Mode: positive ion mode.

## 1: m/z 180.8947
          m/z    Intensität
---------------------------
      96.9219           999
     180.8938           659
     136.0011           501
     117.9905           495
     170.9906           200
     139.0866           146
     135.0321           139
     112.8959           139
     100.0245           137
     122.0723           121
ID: Not annotated. Retention time: 0.3 min.

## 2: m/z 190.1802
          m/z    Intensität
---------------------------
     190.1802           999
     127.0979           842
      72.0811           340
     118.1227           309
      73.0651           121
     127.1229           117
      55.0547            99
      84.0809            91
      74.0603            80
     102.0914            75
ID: Ion C10H24NO2+, likely [M+H]+ of C10H23NO2; structure open. Confidence 0.80. Retention time: 0.3 min.
Peak formulas, by exact mass: 190.1802 precursor; 118.1227 C6H16NO+ loss of C4H8O; 102.0914 C5H12NO+ loss of C5H12O; 84.0809 C5H10N+ loss of C5H14O2; 74.0603 C3H8NO+ loss of C7H16O; 73.0651 C4H9O+ loss of C6H15NO; 72.0811 C4H10N+ loss of C6H14O2; 55.0547 C4H7+ loss of C6H17NO2

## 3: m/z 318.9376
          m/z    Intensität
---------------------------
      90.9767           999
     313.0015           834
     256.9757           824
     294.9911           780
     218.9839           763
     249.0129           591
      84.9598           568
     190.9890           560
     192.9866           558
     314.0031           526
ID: Reads as inorganic or metal-containing ion. A better scan would help confirm this. Confidence 0.78. Retention time: 0.3 min.

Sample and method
Source given for the study: environmental samples
Instrument: Q Exactive
Preparation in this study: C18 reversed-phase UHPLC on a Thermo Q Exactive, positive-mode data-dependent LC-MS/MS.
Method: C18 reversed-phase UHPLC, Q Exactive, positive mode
Title: EMP 500 Metabolomics
